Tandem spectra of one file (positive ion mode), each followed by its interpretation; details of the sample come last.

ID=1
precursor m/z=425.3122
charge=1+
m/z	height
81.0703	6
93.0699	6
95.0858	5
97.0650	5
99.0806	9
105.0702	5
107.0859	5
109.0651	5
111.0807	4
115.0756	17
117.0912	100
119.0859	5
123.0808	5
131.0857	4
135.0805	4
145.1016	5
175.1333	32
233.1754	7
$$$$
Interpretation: [M+H]+ of C21H44O8; probably PPG (7), CC(O)COC(C)COC(C)COC(C)COC(C)COC(C)COC(C)CO or a near isomer. Class: Organooxygen compounds. Retention 448 s.
Peaks:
81.0703: C6H9+
93.0699: C7H9+
95.0858: C7H11+
97.0650: C6H9O+
99.0806: C6H11O+
105.0702: C8H9+
107.0859: C8H11+
109.0651: C7H9O+
111.0807: C7H11O+
115.0756: C6H11O2+
117.0912: C6H13O2+
119.0859: C9H11+
123.0808: C8H11O+
131.0857: C10H11+
135.0805: C9H11O+
145.1016: C11H13+
175.1333: C9H19O3+
233.1754: C12H25O4+
Structure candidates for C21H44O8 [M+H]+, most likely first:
PPG (7), CC(O)COC(C)COC(C)COC(C)COC(C)COC(C)COC(C)CO (0.33)
OCCCOCCCOCCCOCCCOCCCOCCCOCCCO (0.05)
CC(O)COCC(C)OCC(C)OCC(C)OCC(C)OCC(C)OCC(C)O (0.04)
something else (0.58)

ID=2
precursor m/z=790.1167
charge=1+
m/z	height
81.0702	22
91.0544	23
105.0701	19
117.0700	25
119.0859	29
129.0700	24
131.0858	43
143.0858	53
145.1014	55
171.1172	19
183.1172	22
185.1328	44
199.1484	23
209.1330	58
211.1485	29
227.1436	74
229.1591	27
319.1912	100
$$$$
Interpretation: Fragments with one fitting formula: 171.1172 C13H15+, 145.1014 C11H13+, 143.0858 C11H11+, 131.0858 C10H11+, 129.0700 C10H9+, 119.0859 C9H11+, 117.0700 C9H9+, 105.0701 C8H9+, 91.0544 C7H7+, 81.0702 C6H9+. Often a marker: 91.0544 (benzyl or tropylium); isomers are possible. No confident formula. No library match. Retention 448 s.

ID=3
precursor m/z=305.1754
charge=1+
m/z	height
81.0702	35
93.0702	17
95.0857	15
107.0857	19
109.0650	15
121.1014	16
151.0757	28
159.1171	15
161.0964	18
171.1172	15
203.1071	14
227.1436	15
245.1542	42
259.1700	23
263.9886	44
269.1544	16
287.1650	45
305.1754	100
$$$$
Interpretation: Ion formula probably C18H25O4+. Retention 448 s.
Peaks:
81.0702: C6H9+
93.0702: C7H9+
95.0857: C7H11+
107.0857: C8H11+
109.0650: C7H9O+
121.1014: C9H13+
151.0757: C9H11O2+
159.1171: C12H15+
161.0964: C11H13O+
171.1172: C13H15+
203.1071: C13H15O2+
227.1436: C16H19O+
245.1542: C16H21O2+
259.1700: C17H23O2+
269.1544: C18H21O2+
287.1650: C18H23O3+
305.1754: precursor

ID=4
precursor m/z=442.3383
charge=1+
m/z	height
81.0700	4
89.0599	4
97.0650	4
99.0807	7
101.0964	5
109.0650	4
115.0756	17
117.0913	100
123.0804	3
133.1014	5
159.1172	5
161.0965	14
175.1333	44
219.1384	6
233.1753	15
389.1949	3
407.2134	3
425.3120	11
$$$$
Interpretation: Tentatively PPG (7), CC(O)COC(C)COC(C)COC(C)COC(C)COC(C)COC(C)CO (C21H44O8, [M+NH4]+). Class: Organooxygen compounds. Retention 449 s.
Peaks:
81.0700: C6H9+
99.0807: C6H11O+
101.0964: C6H13O+
115.0756: C6H11O2+
117.0913: C6H13O2+
133.1014: C10H13+
159.1172: C12H15+
161.0965: C11H13O+
175.1333: C9H19O3+
219.1384: C14H19O2+
233.1753: C12H25O4+
425.3120: C21H45O8+
Structure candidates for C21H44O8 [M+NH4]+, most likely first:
PPG (7), CC(O)COC(C)COC(C)COC(C)COC(C)COC(C)COC(C)CO (0.64)
CC(O)COCC(C)OCC(C)OCC(C)OCC(C)OCC(C)OCC(C)O (0.04)
something else (0.32)

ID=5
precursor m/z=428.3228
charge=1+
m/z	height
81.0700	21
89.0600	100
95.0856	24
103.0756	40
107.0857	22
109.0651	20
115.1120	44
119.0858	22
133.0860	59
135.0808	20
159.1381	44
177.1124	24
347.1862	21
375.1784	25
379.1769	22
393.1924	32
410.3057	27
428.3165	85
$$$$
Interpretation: Fragments with one fitting formula: 159.1381 C9H19O2+, 135.0808 C9H11O+, 133.0860 C6H13O3+, 119.0858 C9H11+, 115.1120 C7H15O+, 109.0651 C7H9O+, 107.0857 C8H11+, 103.0756 C5H11O2+, 95.0856 C7H11+, 89.0600 C4H9O2+, 81.0700 C6H9+. Often a marker: 133.0860 (polyethylene glycol unit), 89.0600 (polyethylene glycol unit); isomers are possible. No confident formula. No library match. Retention 451 s.

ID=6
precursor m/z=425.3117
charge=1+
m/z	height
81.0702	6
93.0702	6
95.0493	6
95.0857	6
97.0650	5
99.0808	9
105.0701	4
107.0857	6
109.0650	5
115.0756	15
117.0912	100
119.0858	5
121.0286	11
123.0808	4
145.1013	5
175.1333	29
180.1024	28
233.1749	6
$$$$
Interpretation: [M+H]+ of C21H44O8; probably PPG (7), CC(O)COC(C)COC(C)COC(C)COC(C)COC(C)COC(C)CO or a near isomer. Class: Organooxygen compounds. Retention 454 s.
Peaks:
81.0702: C6H9+
93.0702: C7H9+
95.0493: C6H7O+
95.0857: C7H11+
97.0650: C6H9O+
99.0808: C6H11O+
105.0701: C8H9+
107.0857: C8H11+
109.0650: C7H9O+
115.0756: C6H11O2+
117.0912: C6H13O2+
119.0858: C9H11+
121.0286: C7H5O2+
123.0808: C8H11O+
145.1013: C11H13+
175.1333: C9H19O3+
233.1749: C12H25O4+
Structure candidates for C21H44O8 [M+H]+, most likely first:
PPG (7), CC(O)COC(C)COC(C)COC(C)COC(C)COC(C)COC(C)CO (0.29)
CC(O)COCC(C)OCC(C)OCC(C)OCC(C)OCC(C)OCC(C)O (0.05)
OCCCOCCCOCCCOCCCOCCCOCCCOCCCO (0.04)
something else (0.62)

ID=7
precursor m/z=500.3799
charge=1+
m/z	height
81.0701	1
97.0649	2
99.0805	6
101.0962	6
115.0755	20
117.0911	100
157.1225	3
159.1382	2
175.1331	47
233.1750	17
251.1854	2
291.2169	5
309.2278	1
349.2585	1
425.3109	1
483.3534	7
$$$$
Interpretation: [M+NH4]+ of C24H50O9, probably PPG (8), CC(O)COC(C)COC(C)COC(C)COC(C)COC(C)COC(C)COC(C)CO. Class: Organooxygen compounds. Retention 455 s.
Peaks:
99.0805: C6H11O+
101.0962: C6H13O+
115.0755: C6H11O2+
117.0911: C6H13O2+
175.1331: C9H19O3+
233.1750: C12H25O4+
483.3534: C24H51O9+
Structure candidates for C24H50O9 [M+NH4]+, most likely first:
PPG (8), CC(O)COC(C)COC(C)COC(C)COC(C)COC(C)COC(C)COC(C)CO (0.77)
OCCCOCCCOCCCOCCCOCCCOCCCOCCCOCCCO (0.05)
CC(O)COC(C)COC(C)COC(C)COCC(C)OCC(C)OCC(C)OCC(C)O (0.04)
something else (0.14)

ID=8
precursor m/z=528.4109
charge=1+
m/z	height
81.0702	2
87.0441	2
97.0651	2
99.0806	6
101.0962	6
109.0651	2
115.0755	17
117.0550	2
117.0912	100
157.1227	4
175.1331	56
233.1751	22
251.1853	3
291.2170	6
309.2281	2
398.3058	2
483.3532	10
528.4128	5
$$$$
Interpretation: Ion C26H58NO9+, likely [M+NH4]+ of C26H54O9; structure open. Class: Organooxygen compounds. Retention 456 s.
Peaks:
99.0806: C6H11O+
101.0962: C6H13O+
115.0755: C6H11O2+
117.0912: C6H13O2+
175.1331: C9H19O3+
233.1751: C12H25O4+
483.3532: C24H51O9+
528.4128: precursor
Structure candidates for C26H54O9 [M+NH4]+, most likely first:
CCOCC(C)OCC(C)OCC(C)OCC(C)OCC(C)OCC(C)OCC(C)OCC(C)O (0.24)
CCOC(C)COC(C)COC(C)COC(C)COC(C)COC(C)COC(C)COC(C)CO (0.15)
something else (0.61)

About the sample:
Source given for the study: environmental samples
Acquired on: Q Exactive
Material: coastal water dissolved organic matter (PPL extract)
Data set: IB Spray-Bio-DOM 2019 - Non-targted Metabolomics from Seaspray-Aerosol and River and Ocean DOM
